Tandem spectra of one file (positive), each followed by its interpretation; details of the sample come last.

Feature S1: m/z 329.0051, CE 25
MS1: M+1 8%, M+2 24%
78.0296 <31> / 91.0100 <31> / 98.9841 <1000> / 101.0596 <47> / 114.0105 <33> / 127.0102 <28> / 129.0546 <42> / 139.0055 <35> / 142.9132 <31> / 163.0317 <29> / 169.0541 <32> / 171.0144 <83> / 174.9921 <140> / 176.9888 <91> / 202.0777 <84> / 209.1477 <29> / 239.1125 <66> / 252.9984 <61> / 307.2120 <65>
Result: Ion formula probably C9H19Cl3O4P+. What was isolated is the M+2 isotope of that ion. Estimated probability 0.75. tR 9.2 min.

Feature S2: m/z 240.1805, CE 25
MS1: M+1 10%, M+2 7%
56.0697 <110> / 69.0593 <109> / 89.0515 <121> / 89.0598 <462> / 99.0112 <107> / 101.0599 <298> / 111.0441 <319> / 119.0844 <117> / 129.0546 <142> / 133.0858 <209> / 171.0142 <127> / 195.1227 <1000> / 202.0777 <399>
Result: Likely formula C10H22O5 ([M+NH4]+, ion C10H26NO5+). Likely class: Organooxygen compounds. This scan alone may not settle the call. Estimated probability 0.91. tR 9.8 min.
Candidates for C10H22O5 [M+NH4]+, with the chance of each: 3,6,9,12-Tetraoxatetradecan-1-ol, CCOCCOCCOCCOCCO (46%); other (54%)
Peaks: 195.1227 = C8H19O5+ (C2H7N lost); 129.0546 = C6H9O3+ (C4H17NO2 lost); 111.0441 = C6H7O2+ (C4H19NO3 lost); 101.0599 = C5H9O2+ (C5H17NO3 lost); 89.0598 = C4H9O2+ (C6H17NO3 lost)

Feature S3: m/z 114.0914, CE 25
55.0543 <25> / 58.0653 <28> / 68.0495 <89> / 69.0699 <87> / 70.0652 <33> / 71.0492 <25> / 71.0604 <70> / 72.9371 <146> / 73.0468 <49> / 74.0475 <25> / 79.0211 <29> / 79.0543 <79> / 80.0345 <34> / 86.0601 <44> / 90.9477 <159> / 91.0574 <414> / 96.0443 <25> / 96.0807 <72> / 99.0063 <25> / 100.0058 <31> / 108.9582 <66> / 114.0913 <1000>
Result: Likely formula C6H11NO ([M+H]+, ion C6H12NO+). The spectrum may be mixed. tR 9.9 min.

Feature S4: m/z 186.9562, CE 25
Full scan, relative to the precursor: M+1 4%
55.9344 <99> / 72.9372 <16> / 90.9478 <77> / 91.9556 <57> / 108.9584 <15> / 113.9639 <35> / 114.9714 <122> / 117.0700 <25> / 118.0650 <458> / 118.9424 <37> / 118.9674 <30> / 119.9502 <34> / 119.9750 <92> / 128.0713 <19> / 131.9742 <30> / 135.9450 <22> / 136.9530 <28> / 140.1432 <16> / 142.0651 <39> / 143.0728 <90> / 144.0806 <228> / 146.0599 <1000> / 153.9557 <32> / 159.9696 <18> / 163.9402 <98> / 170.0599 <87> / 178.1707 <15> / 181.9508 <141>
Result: Reads as inorganic or metal-containing ion. This scan alone may not settle the call. Estimated probability 0.78. tR 10.0 min.

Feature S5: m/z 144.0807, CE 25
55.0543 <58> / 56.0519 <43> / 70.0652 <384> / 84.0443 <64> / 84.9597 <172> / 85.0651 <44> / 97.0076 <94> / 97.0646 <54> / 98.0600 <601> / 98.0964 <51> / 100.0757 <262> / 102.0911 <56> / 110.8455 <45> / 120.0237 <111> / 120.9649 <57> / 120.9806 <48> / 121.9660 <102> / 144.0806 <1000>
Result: Ion formula C10H10N+; adduct and structure open. This scan alone may not settle the call. The spectrum may be mixed. tR 10.0 min.

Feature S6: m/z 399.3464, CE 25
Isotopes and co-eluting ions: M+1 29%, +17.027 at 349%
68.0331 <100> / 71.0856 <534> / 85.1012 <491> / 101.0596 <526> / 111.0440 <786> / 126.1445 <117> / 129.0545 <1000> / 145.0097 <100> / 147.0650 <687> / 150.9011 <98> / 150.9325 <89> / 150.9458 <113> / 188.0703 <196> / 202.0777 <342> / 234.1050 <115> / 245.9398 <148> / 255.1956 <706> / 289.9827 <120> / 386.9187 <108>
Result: Likely formula C24H46O4 ([M+H]+, ion C24H47O4+). Likely class: Fatty Acyls. Estimated probability 0.97. tR 10.0 min.
Candidates for C24H46O4 [M+H]+, with the chance of each: bis(7-methyloctyl) hexanedioate, CC(C)CCCCCCOC(=O)CCCCC(=O)OCCCCCCC(C)C (21%); bis(3,5,5-trimethylhexyl) hexanedioate, CC(CCOC(=O)CCCCC(=O)OCCC(C)CC(C)(C)C)CC(C)(C)C (5%); other (74%)
Peaks: 255.1956 = C15H27O3+ (C9H20O lost); 147.0650 = C6H11O4+; 129.0545 = C6H9O3+; 111.0440 = C6H7O2+; 101.0596 = C5H9O2+; 85.1012 = C6H13+; 71.0856 = C5H11+

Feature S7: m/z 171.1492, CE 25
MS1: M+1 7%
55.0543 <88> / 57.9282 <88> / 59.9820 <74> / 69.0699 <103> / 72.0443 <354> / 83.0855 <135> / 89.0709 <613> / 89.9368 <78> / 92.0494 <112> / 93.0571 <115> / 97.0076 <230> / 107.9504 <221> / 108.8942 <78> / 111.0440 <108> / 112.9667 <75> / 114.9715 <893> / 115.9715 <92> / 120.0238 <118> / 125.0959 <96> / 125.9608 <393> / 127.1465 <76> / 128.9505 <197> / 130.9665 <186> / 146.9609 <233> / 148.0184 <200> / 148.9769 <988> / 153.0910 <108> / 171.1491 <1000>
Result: Ion formula probably C9H19N2O+. This scan alone may not settle the call. Some main peaks are unassigned, so the spectrum may be mixed. tR 10.0 min.

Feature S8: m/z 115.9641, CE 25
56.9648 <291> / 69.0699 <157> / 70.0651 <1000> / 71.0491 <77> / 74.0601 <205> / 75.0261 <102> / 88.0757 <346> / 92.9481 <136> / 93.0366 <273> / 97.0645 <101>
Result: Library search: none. Formula: undetermined. tR 10.3 min.

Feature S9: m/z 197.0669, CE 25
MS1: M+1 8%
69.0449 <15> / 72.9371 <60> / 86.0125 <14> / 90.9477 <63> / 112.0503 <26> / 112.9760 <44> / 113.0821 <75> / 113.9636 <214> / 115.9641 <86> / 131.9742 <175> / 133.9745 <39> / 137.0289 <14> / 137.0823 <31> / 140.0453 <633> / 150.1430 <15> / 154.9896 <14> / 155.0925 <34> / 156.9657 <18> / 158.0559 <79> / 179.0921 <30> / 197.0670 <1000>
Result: [M+H]+ of C7H8N4O3; best candidate, uncertain: 1,7-dimethyluric acid, Cn1c(=O)[nH]c2[nH]c(=O)n(C)c2c1=O. Likely class: Imidazopyrimidines. Estimated probability 0.57. tR 10.4 min.
Candidates for C7H8N4O3 [M+H]+, with the chance of each: 1,7-dimethyluric acid, Cn1c(=O)[nH]c2[nH]c(=O)n(C)c2c1=O (57%); 1,3-dimethyluric acid, Cn1c(=O)c2[nH]c(=O)[nH]c2n(C)c1=O (5%); 1,9-dimethyluric acid, Cn1c(=O)[nH]c2c([nH]c(=O)n2C)c1=O (5%); 3-hydroxy-1,8-dimethyl-7H-purine-2,6-dione, Cc1nc2c([nH]1)c(=O)n(C)c(=O)n2O (4%); other (29%)
Peaks: 197.0670 = precursor; 158.0559 = C5H8N3O3+ (C2HN lost); 140.0453 = C5H6N3O2+ (C2H3NO lost); 113.0821 = C4H9N4+ (C3O3 lost); 112.0503 = C4H6N3O+ (C3H3NO2 lost)

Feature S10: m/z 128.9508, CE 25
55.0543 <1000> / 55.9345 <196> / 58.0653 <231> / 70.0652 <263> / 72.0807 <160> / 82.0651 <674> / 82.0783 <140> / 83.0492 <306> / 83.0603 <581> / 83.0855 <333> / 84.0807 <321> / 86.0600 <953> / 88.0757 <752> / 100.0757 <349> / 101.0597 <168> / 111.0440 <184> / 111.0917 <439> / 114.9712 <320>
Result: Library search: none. Formula: undetermined. The spectrum may be mixed. tR 10.5 min.

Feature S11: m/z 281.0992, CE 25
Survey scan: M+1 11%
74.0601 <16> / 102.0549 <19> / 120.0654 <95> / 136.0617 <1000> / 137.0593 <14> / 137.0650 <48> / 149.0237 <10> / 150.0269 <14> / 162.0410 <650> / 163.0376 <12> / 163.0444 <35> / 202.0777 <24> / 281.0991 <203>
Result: [M+H]+ of C10H12N6O4; best candidate, uncertain: 3-hydroxy-2-(7H-purin-6-ylcarbamoylamino)butanoic acid, CC(O)C(NC(=O)Nc1ncnc2nc[nH]c12)C(=O)O. Estimated probability 0.66. tR 10.5 min.
Candidates for C10H12N6O4 [M+H]+, with the chance of each: 3-hydroxy-2-(7H-purin-6-ylcarbamoylamino)butanoic acid, CC(O)C(NC(=O)Nc1ncnc2nc[nH]c12)C(=O)O (66%); other (34%)
Peaks: 281.0991 = precursor; 162.0410 = C6H4N5O+ (C4H9NO3 lost); 136.0617 = C5H6N5+ (C5H7NO4 lost); 120.0654 = C4H10NO3+ (C6H3N5O lost)

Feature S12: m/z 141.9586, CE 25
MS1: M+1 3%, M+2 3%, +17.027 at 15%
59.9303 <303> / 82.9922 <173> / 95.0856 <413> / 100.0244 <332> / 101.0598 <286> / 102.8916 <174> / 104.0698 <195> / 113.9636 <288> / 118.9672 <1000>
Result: Reads as inorganic or metal-containing ion. Estimated probability 0.80. tR 10.8 min.

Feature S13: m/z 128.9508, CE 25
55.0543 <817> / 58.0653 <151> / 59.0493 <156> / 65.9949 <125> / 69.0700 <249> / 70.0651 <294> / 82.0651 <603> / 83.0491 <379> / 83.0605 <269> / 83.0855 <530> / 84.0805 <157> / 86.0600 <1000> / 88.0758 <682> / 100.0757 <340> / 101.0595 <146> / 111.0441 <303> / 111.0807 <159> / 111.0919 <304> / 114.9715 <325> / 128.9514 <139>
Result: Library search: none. Formula: undetermined. The spectrum may be mixed. tR 10.9 min.

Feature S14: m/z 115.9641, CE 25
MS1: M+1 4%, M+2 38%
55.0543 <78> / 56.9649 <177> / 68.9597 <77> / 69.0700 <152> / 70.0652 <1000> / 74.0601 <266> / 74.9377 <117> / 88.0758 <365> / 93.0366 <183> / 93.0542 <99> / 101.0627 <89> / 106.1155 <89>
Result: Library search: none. Formula: undetermined. tR 11.4 min.

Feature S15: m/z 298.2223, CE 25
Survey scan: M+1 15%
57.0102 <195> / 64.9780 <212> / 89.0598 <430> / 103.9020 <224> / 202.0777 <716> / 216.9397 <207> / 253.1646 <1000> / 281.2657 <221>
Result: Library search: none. Formula: undetermined. Precursor loses C2H7N to 253.1646. By mass alone: 89.0598 C4H9O2+. Commonly read as 89.0598 (polyethylene glycol unit), though other structures fit. tR 11.4 min.

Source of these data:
Species: Homo sapiens
Mass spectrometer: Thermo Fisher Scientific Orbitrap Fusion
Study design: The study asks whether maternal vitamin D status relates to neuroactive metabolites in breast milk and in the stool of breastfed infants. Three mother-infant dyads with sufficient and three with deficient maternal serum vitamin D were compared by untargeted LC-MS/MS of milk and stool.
Sample: extract: methanol; clinical group: maternal vitamin D deficient (25-D <20 ng/mL); material: infant stool; chromatography: Reversed phase; Phenomenex Luna C18 (100 mm x 1 mm, 3-micron, 100 angstrom Pore); vitamin d status: Low
Project: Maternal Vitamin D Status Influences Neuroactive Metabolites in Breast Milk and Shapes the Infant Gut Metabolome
